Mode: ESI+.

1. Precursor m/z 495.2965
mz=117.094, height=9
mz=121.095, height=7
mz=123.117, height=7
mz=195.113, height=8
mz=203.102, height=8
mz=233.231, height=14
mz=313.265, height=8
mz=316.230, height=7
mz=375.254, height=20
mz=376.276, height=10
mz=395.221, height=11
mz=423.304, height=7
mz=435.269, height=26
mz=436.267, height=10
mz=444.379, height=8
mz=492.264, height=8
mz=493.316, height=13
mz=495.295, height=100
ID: Best ion formula, uncertain: C27H43O8+. A better scan would help confirm this. Observed at 6.8 min.

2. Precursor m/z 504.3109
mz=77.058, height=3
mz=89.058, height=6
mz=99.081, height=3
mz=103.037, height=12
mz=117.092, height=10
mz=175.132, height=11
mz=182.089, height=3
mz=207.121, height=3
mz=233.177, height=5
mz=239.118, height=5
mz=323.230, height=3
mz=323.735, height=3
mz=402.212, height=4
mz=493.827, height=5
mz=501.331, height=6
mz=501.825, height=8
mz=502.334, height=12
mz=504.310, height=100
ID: No confident formula. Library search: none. Observed at 6.8 min.

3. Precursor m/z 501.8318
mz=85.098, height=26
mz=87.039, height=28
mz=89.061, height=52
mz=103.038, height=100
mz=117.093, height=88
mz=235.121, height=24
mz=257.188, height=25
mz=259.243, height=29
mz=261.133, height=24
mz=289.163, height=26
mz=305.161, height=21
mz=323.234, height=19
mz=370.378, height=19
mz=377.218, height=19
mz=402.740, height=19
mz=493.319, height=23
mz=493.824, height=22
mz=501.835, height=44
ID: By mass alone: 103.038 C4H7O3+. No confident formula. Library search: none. Observed at 6.8 min.

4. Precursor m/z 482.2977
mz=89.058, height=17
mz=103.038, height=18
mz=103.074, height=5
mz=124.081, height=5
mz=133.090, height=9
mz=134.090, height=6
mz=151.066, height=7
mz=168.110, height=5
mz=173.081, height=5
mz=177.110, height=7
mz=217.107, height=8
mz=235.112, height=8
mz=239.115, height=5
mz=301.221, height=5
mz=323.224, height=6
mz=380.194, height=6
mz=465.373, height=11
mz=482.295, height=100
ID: By mass alone: 173.081 C9H9N4+, 103.038 C4H7O3+. No confident formula. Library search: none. Observed at 6.8 min.

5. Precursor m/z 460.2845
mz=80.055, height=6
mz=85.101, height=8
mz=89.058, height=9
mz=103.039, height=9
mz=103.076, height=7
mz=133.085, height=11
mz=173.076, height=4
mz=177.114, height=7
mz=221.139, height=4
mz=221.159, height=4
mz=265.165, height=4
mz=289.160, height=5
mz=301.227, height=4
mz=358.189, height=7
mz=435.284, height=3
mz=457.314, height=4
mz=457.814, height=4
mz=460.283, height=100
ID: By mass alone: 85.101 C6H13+. No confident formula. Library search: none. Observed at 6.9 min.

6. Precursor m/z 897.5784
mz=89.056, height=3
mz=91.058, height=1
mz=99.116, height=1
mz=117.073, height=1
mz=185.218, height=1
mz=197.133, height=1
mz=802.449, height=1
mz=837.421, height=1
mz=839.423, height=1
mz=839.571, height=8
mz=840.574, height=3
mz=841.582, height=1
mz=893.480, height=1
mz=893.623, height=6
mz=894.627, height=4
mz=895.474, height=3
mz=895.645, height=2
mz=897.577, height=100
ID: By mass alone: 99.116 C7H15+. No confident formula. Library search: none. Observed at 6.9 min.

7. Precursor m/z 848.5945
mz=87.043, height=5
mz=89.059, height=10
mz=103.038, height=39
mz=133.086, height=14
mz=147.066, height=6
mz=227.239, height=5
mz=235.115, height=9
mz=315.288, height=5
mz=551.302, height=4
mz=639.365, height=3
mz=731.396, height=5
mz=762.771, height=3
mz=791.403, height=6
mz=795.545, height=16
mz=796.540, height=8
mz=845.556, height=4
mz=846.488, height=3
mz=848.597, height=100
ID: By mass alone: 147.066 C7H7N4+, 89.059 C4H9O2+. Often a marker: 89.059 (polyethylene glycol unit); isomers are possible. No confident formula. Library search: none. Observed at 6.9 min.

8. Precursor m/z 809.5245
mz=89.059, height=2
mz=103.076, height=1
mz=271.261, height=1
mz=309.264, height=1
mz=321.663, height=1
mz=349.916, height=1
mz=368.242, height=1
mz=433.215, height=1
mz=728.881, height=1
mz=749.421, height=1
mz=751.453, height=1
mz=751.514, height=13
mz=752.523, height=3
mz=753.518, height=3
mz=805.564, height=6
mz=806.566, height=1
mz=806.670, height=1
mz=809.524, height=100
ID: Tentatively CCCCCCCCCCCCCOCCOCCOCCOCCOCCOCCOCCOCCOCCOCCOCCOCCOCC(=O)O or a related isomer (C39H78O15, [M+Na]+). A better scan would help confirm this. Observed at 6.9 min.
Annotated peaks: 89.059: C4H9O2+; 103.076: C5H11O2+; 751.514: C37H76NaO13+; 809.524: precursor
Structure candidates for C39H78O15 [M+Na]+, most likely first: CCCCCCCCCCCCCOCCOCCOCCOCCOCCOCCOCCOCCOCCOCCOCCOCCOCC(=O)O: 62%; something else: 38%

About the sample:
Source: Homo sapiens
Mass spectrometer: maXis
Study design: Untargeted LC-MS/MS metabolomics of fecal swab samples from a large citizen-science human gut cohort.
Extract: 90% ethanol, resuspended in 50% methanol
Material: feces
Clinical group: unhealthy (not otherwise specified)
Title: AmericanGut3K dataset
Keywords: Fecal
